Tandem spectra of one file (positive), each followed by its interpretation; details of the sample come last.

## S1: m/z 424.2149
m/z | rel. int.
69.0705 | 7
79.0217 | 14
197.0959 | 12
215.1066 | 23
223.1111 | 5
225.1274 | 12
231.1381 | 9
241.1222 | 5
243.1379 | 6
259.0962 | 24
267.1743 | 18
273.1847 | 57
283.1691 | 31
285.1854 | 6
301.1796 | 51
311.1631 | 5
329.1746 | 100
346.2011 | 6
Candidate ion formulas, none certain: C22H34NO5S+, score 0.86. Top candidate: [M+H]+ of C22H33NO5S. If C22H34NO5S+: main product ions: 346.2011 C20H28NO4+, 329.1746 C20H25O4+, 301.1796 C19H25O3+, 285.1854 C19H25O2+, 283.1691 C19H23O2+, 273.1847 C18H25O2+, 267.1743 C19H23O+, 259.0962 C15H15O4+, 243.1379 C16H19O2+, 241.1222 C16H17O2+, 231.1381 C15H19O2+, 225.1274 C16H17O+, 223.1111 C16H15O+, 215.1066 C14H15O2+, 197.0959 C14H13O+, 79.0217 C2H7OS+, 69.0705 C5H9+.

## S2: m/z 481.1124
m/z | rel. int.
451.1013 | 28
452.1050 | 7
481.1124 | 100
Ion C25H21O10+, likely [M+H]+ of C25H20O10; structure open. A better scan would help confirm this.
Assigned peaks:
- 451.1013 C24H19O9+ (CH2O lost)
- 481.1124 C25H21O10+ (precursor)

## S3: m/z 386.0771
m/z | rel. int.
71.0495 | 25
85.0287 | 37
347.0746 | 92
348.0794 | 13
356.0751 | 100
Fragments with one fitting formula: 85.0287 C4H5O2+, 71.0495 C4H7O+.

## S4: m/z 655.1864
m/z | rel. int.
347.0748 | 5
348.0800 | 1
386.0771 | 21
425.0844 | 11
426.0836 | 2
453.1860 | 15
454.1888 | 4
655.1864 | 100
Ion formula C29H35O17+; adduct and structure open. A better scan would help confirm this.

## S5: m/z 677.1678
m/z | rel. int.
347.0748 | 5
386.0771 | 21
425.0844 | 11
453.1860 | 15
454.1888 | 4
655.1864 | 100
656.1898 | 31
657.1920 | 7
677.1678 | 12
Ion formula probably C29H34NaO17+. Some main peaks are unassigned, so the spectrum may be mixed.

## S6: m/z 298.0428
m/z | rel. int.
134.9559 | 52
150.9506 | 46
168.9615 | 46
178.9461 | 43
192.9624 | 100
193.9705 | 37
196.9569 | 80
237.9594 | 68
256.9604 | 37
Likely inorganic or metal-containing ion.

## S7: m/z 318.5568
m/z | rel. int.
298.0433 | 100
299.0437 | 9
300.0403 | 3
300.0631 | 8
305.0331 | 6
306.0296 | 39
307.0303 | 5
Likely inorganic or metal-containing ion. A better scan would help confirm this.

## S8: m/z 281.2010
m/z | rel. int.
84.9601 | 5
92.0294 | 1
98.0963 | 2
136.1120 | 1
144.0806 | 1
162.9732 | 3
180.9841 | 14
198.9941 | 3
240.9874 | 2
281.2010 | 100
Fragments with one fitting formula: 144.0806 C10H10N+, 136.1120 C9H14N+, 98.0963 C6H12N+.

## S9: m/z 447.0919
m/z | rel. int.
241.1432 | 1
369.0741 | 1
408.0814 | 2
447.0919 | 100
Ion formula probably C21H19O11+. A better scan would help confirm this.

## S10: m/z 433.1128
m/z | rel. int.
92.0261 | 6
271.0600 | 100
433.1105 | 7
Ion formula C21H21O10+; adduct and structure open.
Assigned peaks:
- 271.0600 C15H11O5+
- 433.1105 C21H21O10+ (precursor)

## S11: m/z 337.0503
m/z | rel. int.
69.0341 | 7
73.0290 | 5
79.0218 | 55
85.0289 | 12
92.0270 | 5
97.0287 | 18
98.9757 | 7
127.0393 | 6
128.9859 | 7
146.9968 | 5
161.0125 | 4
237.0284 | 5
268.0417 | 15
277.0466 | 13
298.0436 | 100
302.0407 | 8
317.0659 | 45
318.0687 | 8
Fragments with one fitting formula: 127.0393 C6H7O3+, 97.0287 C5H5O2+, 85.0289 C4H5O2+.

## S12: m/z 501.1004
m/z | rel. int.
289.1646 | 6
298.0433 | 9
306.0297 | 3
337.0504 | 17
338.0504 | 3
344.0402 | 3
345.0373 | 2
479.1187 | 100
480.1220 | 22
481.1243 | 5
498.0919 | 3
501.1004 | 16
Ion formula C22H22NaO12+; adduct and structure open. A better scan would help confirm this. Some main peaks are unassigned, so the spectrum may be mixed.

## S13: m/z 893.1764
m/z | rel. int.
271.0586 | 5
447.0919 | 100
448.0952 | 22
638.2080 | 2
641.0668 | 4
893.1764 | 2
Ion formula C42H37O22+; adduct and structure open. A better scan would help confirm this.
Assigned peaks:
- 447.0919 C21H19O11+
- 893.1764 C42H37O22+ (precursor)

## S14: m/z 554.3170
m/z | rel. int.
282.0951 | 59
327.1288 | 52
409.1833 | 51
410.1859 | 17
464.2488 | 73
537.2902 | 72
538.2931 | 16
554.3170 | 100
Ion formula C25H48NO12+; adduct and structure open. A better scan would help confirm this.
Assigned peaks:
- 327.1288 C12H23O10+
- 464.2488 C21H38NO10+ (C4H10O2 lost)
- 537.2902 C25H45O12+ (NH3 lost)
- 554.3170 C25H48NO12+ (precursor)

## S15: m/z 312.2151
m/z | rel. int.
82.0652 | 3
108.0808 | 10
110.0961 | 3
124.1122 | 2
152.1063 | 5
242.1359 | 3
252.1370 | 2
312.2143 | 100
Ion formula C20H27N2O+; adduct and structure open. The selected precursor is its M+1 isotope peak.

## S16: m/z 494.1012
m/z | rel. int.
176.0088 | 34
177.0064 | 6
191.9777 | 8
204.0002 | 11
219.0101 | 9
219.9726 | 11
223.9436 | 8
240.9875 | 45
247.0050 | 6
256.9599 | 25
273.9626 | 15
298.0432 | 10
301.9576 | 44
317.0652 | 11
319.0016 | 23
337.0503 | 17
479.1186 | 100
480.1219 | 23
Ion formula probably C22H21O13+. The selected precursor is its M+1 isotope peak.

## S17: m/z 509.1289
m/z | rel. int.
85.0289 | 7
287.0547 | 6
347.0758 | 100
Ion C23H25O13+, likely [M+H]+ of C23H24O13; structure open. Class: Flavonoids.
Assigned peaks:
- 85.0289 C4H5O2+
- 287.0547 C15H11O6+
- 347.0758 C17H15O8+

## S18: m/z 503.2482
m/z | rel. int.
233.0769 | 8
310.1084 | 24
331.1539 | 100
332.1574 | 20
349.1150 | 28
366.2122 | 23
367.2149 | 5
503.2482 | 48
Ion formula C24H39O11+; adduct and structure open. A better scan would help confirm this. Some main peaks are unassigned, so the spectrum may be mixed.

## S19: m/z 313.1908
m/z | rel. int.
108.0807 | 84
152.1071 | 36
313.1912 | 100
Ion formula C19H25N2O2+; adduct and structure open. A better scan would help confirm this.
Assigned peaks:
- 108.0807 C7H10N+
- 152.1071 C9H14NO+
- 313.1912 C19H25N2O2+ (precursor)

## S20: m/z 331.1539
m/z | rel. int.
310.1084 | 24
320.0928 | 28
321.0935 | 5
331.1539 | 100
Ion formula C19H23O5+; adduct and structure open. A better scan would help confirm this.

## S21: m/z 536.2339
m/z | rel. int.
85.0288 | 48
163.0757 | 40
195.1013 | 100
Ion C23H38NO13+, likely [M+NH4]+ of C23H34O13; structure open.
Assigned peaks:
- 85.0288 C4H5O2+
- 163.0757 C10H11O2+
- 195.1013 C11H15O3+

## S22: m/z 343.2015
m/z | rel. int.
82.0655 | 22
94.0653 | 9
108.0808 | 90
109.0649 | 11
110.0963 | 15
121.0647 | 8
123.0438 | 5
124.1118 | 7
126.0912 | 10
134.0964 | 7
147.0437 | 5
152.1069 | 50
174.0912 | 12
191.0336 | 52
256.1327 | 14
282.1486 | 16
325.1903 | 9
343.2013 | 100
Ion C20H27N2O3+, likely [M+H]+ of C20H26N2O3; structure open.
Assigned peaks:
- 82.0655 C5H8N+
- 94.0653 C6H8N+
- 108.0808 C7H10N+
- 109.0649 C7H9O+
- 110.0963 C7H12N+
- 121.0647 C8H9O+
- 123.0438 C7H7O2+
- 124.1118 C8H14N+
- 126.0912 C7H12NO+
- 134.0964 C9H12N+
- 147.0437 C9H7O2+
- 152.1069 C9H14NO+
- 174.0912 C11H12NO+
- 256.1327 C16H18NO2+ (C4H9NO lost)
- 282.1486 C18H20NO2+ (C2H7NO lost)
- 325.1903 C20H25N2O2+ (H2O lost)
- 343.2013 C20H27N2O3+ (precursor)

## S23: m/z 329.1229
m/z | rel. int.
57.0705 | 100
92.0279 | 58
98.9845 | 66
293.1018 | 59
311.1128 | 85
Ion formula probably C15H21O8+.
Assigned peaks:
- 57.0705 C4H9+
- 293.1018 C15H17O6+ (2 H2O lost)
- 311.1128 C15H19O7+ (H2O lost)
Candidates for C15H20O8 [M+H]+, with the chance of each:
- 0.13 Anisatin, CC1CC(O)C2(O)C13CC(OC(=O)C3O)C(C)(O)C21COC1=O
- 0.04 CC1CC(O)C2(O)C13CC(OC(=O)C3O)C1(O)C(=O)OCC12C
- 0.83 not listed

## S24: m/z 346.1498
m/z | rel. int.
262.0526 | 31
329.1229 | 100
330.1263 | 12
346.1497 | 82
Ion formula probably C15H24NO8+. Another ion of the same compound would help confirm this.
Assigned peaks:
- 329.1229 C15H21O8+ (NH3 lost)
- 346.1497 C15H24NO8+ (precursor)

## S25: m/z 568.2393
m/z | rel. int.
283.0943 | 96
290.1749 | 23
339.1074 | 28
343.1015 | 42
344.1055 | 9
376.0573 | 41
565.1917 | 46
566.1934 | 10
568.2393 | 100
Ion formula C27H38NO12+; adduct and structure open. A better scan would help confirm this.
